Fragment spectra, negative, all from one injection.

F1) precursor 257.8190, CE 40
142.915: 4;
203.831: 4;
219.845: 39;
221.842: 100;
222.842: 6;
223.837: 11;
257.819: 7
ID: Reads as inorganic or metal-containing ion. Elutes at 217 s.

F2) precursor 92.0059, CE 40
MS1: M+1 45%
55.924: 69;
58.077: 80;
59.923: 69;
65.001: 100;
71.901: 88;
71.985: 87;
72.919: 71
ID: Reads as inorganic or metal-containing ion. Elutes at 209 s.

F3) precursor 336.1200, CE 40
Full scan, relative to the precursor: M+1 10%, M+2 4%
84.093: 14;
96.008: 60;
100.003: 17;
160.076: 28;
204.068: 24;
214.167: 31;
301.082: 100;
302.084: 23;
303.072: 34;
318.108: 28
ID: Precursor loses H2O to 318.108, H2O + NH3 to 301.082. No formula scored well. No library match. Elutes at 190 s.

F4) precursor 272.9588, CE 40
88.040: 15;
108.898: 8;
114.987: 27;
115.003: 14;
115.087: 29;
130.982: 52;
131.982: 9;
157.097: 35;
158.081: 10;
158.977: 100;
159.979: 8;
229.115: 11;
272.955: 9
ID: Reads as inorganic or metal-containing ion. The spectrum may be mixed. Elutes at 176 s.

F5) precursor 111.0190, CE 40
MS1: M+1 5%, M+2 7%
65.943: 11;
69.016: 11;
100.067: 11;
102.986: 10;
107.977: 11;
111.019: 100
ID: Reads as inorganic or metal-containing ion. Elutes at 147 s.

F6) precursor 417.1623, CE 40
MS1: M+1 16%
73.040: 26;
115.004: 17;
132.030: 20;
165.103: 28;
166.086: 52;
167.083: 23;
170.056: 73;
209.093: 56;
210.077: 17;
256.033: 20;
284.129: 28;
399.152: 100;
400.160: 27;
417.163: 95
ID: No formula scored well. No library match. Elutes at 143 s.

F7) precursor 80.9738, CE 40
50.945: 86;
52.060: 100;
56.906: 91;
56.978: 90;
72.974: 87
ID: Reads as inorganic or metal-containing ion. Elutes at 182 s.

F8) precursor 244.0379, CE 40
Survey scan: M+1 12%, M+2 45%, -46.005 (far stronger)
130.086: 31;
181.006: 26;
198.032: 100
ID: The ion is C10H11ClNO4-. This ion alone may not settle the call. Elutes at 196 s.

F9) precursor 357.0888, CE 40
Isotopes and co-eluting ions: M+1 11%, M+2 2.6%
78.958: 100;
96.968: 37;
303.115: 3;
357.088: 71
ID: [M-H]- of C11H23N2O7PS, probably Phosphopantetheine, CC(C)(COP(=O)(O)O)C(O)C(=O)NCCC(=O)NCCS. Elutes at 167 s.
Peaks:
357.088 C11H22N2O7PS- (precursor)
96.968 H2O4P- dihydrogen phosphate
78.958 O3P- metaphosphate
Candidates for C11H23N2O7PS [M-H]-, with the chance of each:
0.79 Phosphopantetheine, CC(C)(COP(=O)(O)O)C(O)C(=O)NCCC(=O)NCCS
0.21 something else

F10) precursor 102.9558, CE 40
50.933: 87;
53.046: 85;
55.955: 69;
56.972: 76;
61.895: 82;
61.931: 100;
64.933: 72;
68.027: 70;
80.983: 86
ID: Reads as inorganic or metal-containing ion. Elutes at 196 s.

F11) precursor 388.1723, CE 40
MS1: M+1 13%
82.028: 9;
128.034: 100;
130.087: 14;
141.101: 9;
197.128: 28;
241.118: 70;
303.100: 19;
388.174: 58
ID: Formula candidates: C16H26N3O8-, score 0.69. Top candidate: [M-H]- of C16H27N3O8. If C16H26N3O8-: assigned ions: 241.118 C11H17N2O4-, 197.128 C10H17N2O2-, 130.087 C6H12NO2-, 128.034 C5H6NO3-. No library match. Elutes at 206 s.

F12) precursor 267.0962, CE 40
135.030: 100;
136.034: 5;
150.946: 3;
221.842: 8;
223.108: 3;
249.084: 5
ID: Best ion formula, uncertain: C10H16N2NaO5-. This ion alone may not settle the call. The spectrum may be mixed. Elutes at 168 s.

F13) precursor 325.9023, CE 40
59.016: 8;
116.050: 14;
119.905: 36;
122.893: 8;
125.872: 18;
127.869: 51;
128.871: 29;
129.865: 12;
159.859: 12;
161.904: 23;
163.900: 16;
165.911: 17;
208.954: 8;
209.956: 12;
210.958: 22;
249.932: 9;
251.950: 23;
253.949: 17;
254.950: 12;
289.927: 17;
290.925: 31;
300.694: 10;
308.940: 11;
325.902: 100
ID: Reads as inorganic or metal-containing ion. Elutes at 195 s.

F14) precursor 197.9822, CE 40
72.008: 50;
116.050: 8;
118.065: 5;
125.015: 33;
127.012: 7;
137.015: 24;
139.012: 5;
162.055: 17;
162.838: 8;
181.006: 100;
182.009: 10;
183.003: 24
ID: No formula scored well. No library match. The spectrum may be mixed. Elutes at 195 s.

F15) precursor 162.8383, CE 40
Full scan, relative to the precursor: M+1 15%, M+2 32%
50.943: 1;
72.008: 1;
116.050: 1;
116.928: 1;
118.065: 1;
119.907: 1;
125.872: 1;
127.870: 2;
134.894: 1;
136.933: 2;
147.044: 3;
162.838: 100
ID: Reads as inorganic or metal-containing ion. Elutes at 206 s.

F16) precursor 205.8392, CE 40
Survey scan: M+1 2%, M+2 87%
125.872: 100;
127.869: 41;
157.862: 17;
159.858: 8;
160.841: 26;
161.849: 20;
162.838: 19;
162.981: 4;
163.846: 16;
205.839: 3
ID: Reads as inorganic or metal-containing ion. Elutes at 179 s.

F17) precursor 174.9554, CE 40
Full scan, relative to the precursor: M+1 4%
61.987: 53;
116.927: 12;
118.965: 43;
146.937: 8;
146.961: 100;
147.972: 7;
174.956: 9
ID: Reads as inorganic or metal-containing ion. Elutes at 181 s.

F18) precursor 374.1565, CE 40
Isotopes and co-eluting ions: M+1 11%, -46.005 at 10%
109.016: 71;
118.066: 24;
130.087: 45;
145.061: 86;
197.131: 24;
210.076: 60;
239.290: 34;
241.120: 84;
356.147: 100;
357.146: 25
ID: The ion is C15H24N3O8-. Elutes at 201 s.
Peaks:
241.120 C14H15N3O-•
210.076 C10H12NO4-
145.061 C5H9N2O3-
118.066 C8H8N-
109.016 C5H3NO2-•

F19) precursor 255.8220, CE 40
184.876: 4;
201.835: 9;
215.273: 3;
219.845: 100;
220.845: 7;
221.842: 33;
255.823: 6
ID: Reads as inorganic or metal-containing ion. Elutes at 139 s.

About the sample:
Species: Homo sapiens
Instrument: Thermo Orbitrap Exploris 120
Material: whole blood
Method: negative ion mode, C18
Sample: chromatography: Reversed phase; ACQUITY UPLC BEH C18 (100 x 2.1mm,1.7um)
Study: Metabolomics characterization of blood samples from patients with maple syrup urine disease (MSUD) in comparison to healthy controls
